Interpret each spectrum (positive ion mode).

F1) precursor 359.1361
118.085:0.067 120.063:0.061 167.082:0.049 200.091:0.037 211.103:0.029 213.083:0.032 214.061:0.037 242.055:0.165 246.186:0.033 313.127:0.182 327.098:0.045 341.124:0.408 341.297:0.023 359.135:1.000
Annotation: Mass differences fit CH2O2 to 313.127. Low-mass fragments fit 118.085 C5H12NO2+. Formula candidates: C17H19N4O5+ (score 0.21, explains 67%). Eluted at 3.6 min.

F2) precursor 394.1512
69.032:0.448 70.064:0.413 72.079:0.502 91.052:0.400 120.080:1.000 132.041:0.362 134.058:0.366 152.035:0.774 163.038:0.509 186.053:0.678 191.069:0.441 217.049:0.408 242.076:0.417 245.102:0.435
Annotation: Ion formula probably C19H24NO8+. Eluted at 3.4 min.
Assigned peaks: 70.064 C4H8N+; 120.080 C8H10N+; 163.038 C9H7O3+; 186.053 C11H8NO2+; 191.069 C11H11O3+; 242.076 C11H14O6+•; 245.102 C14H15NO3+•

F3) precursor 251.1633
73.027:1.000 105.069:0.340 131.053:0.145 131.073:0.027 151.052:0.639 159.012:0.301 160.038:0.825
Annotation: Low-mass fragments fit 105.069 C8H9+, 73.027 C3H5O2+. Eluted at 3.8 min.

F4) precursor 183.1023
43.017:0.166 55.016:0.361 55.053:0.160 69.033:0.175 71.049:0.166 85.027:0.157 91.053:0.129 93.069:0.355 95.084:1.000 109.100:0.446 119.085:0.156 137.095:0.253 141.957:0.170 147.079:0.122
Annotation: Ion C10H15O3+, likely [M+H]+ of C10H14O3; structure open. Eluted at 3.8 min.
Assigned peaks: 55.016 C3H3O+; 55.053 C4H7+; 69.033 C4H5O+; 71.049 C4H7O+; 85.027 C4H5O2+ loss of C6H10O; 91.053 C7H7+ loss of C3H8O3; 93.069 C7H9+ loss of C3H6O3; 109.100 C8H13+ loss of C2H2O3; 119.085 C9H11+ loss of CH2O2 + H2O; 137.095 C9H13O+ loss of CH2O2; 147.079 C10H11O+ loss of 2 H2O

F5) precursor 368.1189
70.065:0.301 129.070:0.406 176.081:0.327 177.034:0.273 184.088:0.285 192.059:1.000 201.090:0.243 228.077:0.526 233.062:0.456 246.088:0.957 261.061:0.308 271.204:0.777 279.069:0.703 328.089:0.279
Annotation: Low-mass fragments fit 70.065 C4H8N+. Eluted at 3.8 min.

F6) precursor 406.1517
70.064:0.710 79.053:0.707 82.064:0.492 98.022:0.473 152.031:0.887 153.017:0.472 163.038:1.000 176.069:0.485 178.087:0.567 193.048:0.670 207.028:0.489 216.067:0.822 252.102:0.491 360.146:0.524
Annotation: Ion formula probably C20H24NO8+. Eluted at 3.6 min.
Assigned peaks: 79.053 C6H7+; 82.064 C5H8N+; 153.017 C7H5O4+; 163.038 C9H7O3+; 176.069 C10H10NO2+; 193.048 C10H9O4+; 207.028 C10H7O5+

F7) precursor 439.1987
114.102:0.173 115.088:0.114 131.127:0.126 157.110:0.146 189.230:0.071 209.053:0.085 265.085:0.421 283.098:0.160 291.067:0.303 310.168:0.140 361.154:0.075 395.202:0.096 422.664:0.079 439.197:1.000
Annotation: Ion formula probably C23H27N4O5+. Eluted at 3.4 min.
Possible structures for C23H26N4O5 [M+H]+ (probability): NC(N)=NCCCCNC(=O)C1c2cc(C=CC(=O)O)ccc2OC1c1ccc(O)cc1 21%; NC(N)=NCCCCNC(=CC=O)c1ccc2c(c1)C(C(=O)O)C(c1ccc(O)cc1)O2 11%; NC(N)=NCCCCNC(=O)C=Cc1ccc2c(c1)C(C(=O)O)C(c1ccc(O)cc1)O2 9%; CCCC(N=CNN)NC(=CC=O)c1ccc2c(c1)C(C(=O)O)C(c1ccc(O)cc1)O2 6%; not listed 53%
Assigned peaks: 114.102 C5H12N3+; 131.127 C5H15N4+; 209.053 C9H9N2O4+; 265.085 C17H13O3+; 283.098 C20H13NO+•; 361.154 C22H21N2O3+ loss of CH6N2O2; 439.197 C23H27N4O5+ precursor

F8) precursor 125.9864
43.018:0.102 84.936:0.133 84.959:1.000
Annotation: Reads as inorganic or metal-containing ion. This scan alone may not settle the call. Eluted at 3.5 min.

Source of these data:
Sample origin: Aspergillus christenseniae
Acquired on: 6545 Q-TOF LC/MS
Study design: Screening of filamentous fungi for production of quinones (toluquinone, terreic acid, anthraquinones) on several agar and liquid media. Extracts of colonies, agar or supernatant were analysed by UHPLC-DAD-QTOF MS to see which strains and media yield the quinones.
Sample: setting: agar plate screening; strain: IBT 22043; medium: malt extract autolysate agar (Oxoid)
Data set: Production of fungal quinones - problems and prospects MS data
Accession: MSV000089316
